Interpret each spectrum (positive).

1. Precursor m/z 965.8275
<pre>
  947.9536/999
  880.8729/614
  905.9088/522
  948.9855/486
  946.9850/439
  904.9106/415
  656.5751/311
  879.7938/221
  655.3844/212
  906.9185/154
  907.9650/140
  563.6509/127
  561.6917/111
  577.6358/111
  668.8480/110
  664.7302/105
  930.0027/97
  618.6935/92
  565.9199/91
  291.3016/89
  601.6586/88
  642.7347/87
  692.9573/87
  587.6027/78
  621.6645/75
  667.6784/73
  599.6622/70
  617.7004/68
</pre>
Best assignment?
Tentative composition C61H109N2O6+. Another ion of the same compound would help confirm this. Some main peaks are unassigned, so the spectrum may be mixed. Retention time: 1657 s.

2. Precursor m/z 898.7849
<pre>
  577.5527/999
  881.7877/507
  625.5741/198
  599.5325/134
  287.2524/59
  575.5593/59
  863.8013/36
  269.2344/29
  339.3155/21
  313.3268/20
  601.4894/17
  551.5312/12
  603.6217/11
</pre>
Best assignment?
Tentative composition C57H104NO6+. This scan alone may not settle the call. Retention time: 1659 s.

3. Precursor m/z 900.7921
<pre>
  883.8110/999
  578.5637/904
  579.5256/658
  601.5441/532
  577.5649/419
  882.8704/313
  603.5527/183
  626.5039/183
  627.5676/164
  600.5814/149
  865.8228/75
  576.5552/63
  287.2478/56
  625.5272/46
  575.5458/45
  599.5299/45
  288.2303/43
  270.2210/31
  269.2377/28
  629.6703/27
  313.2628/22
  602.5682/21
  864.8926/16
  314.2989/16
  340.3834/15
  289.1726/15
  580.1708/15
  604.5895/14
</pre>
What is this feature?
Tentative composition C57H104NO6+. What was isolated is the M+2 isotope of that ion. Retention time: 1660 s.

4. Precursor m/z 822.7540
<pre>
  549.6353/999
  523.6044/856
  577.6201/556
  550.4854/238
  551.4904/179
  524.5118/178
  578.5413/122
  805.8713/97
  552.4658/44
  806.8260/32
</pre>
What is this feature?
Tentative composition C51H100NO6+. This scan alone may not settle the call. Retention time: 1660 s.

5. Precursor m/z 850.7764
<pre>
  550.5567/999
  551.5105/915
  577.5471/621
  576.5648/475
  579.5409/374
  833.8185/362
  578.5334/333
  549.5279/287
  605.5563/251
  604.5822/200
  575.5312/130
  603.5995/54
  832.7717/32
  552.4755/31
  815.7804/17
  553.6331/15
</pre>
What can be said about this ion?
Tentative composition C53H102NO6+. What was isolated is the M+2 isotope of that ion. Retention time: 1661 s.

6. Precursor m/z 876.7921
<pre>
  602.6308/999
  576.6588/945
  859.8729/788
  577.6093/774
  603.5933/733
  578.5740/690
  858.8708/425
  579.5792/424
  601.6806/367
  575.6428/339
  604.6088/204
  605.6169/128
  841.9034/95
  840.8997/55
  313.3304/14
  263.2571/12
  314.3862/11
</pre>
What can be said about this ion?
Tentative composition C55H104NO6+. What was isolated is the M+2 isotope of that ion. Retention time: 1663 s.

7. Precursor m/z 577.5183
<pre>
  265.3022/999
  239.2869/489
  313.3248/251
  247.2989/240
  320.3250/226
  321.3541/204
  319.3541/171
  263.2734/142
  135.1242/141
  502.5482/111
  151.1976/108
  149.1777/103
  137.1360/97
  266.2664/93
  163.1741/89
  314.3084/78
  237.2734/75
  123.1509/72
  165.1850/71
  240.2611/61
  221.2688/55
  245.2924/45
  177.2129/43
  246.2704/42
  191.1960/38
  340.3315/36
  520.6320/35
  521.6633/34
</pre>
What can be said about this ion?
The ion is C37H69O4+. This scan alone may not settle the call. Retention time: 1663 s.

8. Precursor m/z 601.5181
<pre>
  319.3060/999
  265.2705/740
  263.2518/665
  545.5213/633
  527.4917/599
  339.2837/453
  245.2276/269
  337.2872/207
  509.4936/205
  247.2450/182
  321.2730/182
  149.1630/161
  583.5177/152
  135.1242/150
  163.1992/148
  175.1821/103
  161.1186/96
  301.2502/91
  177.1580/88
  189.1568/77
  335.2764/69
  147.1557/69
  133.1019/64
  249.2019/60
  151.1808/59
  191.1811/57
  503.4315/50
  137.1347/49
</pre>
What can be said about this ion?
Tentative composition C39H69O4+. This scan alone may not settle the call. Some main peaks are unassigned, so the spectrum may be mixed. Retention time: 1664 s.

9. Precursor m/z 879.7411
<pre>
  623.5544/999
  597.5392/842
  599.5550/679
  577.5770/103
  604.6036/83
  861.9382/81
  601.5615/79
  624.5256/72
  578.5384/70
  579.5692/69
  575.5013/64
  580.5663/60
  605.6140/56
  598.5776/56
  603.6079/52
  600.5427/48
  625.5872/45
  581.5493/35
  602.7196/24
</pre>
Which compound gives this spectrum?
The ion is C55H100NaO6+. This scan alone may not settle the call. Retention time: 1665 s.

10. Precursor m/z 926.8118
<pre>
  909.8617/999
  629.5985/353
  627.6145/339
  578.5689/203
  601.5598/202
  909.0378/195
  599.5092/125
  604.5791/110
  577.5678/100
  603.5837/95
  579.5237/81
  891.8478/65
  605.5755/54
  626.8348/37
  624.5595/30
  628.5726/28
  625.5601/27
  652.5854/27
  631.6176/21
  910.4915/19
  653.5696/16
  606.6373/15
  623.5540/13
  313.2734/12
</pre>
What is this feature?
The ion is C59H106NO6+. What was isolated is the M+2 isotope of that ion. Retention time: 1667 s.

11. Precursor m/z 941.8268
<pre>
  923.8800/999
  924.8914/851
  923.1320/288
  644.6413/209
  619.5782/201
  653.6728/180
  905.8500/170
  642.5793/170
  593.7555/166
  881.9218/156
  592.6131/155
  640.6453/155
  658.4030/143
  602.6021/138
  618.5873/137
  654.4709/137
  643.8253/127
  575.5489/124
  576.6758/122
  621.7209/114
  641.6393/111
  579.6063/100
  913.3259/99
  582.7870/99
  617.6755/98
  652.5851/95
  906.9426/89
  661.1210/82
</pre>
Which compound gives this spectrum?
Tentative composition C59H109N2O6+. Another ion of the same compound would help confirm this. Retention time: 1669 s.

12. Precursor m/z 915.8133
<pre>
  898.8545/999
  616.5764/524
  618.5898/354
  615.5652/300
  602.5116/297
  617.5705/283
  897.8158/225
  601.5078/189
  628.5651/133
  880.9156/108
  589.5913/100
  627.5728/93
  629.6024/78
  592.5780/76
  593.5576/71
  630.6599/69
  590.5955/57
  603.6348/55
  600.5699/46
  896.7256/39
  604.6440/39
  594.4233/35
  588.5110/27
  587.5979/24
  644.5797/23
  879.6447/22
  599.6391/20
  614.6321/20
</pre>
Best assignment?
Tentative composition C57H107N2O6+. Another ion of the same compound would help confirm this. Retention time: 1675 s.

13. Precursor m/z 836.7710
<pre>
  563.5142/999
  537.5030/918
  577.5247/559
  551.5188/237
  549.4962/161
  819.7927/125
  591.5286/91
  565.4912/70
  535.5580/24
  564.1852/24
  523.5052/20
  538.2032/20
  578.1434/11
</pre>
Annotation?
Tentative composition C52H102NO6+. This scan alone may not settle the call. Retention time: 1677 s.

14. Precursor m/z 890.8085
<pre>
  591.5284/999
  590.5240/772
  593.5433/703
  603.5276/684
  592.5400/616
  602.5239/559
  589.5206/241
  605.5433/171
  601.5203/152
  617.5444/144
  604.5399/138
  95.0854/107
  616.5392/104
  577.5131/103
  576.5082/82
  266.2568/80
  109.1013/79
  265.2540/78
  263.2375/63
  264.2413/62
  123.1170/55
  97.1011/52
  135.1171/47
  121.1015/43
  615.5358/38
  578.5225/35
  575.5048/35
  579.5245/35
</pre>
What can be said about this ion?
Tentative composition C56H106NO6+. What was isolated is the M+2 isotope of that ion. Retention time: 1681 s.

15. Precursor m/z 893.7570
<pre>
  611.5421/999 = C41H71O3+
  623.5615/893
  613.5588/716 = C41H73O3+
  637.5520/288 = C41H74NaO3+
  625.5590/172 = C42H73O3+
  597.5095/113
  599.5356/111
  612.5283/97
  624.5036/85
  589.5623/84
  591.6207/76
  614.5407/71
  601.5837/57
  609.5309/53
  638.5474/29
</pre>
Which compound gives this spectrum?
C56H102NaO6+; most likely C56H102O6 as [M+Na]+. No structure assigned. Class: Glycerolipids. This scan alone may not settle the call. Confidence 0.89. Retention time: 1683 s.

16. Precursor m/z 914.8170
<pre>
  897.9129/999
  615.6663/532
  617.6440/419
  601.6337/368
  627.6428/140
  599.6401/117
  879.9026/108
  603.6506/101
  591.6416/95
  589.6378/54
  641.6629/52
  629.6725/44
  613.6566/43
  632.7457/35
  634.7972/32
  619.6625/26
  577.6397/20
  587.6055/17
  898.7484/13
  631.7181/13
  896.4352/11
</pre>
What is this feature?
Tentative composition C58H108NO6+. Retention time: 1686 s.

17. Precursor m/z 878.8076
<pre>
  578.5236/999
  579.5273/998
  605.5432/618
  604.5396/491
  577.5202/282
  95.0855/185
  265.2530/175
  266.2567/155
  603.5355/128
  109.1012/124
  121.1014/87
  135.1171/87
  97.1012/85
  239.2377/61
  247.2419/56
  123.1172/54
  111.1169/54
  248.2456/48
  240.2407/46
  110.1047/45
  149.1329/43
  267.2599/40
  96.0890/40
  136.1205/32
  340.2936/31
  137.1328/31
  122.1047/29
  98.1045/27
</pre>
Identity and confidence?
Tentative composition C55H106NO6+. What was isolated is the M+2 isotope of that ion. Retention time: 1689 s.

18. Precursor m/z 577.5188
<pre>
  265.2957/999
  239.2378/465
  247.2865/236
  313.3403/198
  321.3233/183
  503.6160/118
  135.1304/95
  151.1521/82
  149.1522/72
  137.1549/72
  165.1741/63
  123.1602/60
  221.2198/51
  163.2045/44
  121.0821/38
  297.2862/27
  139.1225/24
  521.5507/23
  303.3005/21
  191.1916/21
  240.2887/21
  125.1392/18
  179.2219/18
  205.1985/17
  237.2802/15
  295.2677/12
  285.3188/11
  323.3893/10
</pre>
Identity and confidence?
Tentative composition C37H69O4+. Retention time: 1690 s.

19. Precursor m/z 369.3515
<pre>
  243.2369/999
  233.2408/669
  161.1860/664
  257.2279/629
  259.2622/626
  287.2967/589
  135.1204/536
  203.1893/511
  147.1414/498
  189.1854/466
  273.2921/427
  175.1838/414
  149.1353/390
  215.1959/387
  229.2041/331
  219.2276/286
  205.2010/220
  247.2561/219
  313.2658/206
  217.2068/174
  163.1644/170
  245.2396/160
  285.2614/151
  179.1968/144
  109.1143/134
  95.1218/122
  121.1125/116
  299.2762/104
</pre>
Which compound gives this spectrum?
Tentative composition C27H45+. This scan alone may not settle the call. Some main peaks are unassigned, so the spectrum may be mixed. Retention time: 1693 s.

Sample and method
Organism or sample type: Homo sapiens
Mass spectrometer: LTQ Velos ETD
Material: blood plasma
Clinical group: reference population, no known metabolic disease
Method: LC-MS/MS lipidomics positive mode
Data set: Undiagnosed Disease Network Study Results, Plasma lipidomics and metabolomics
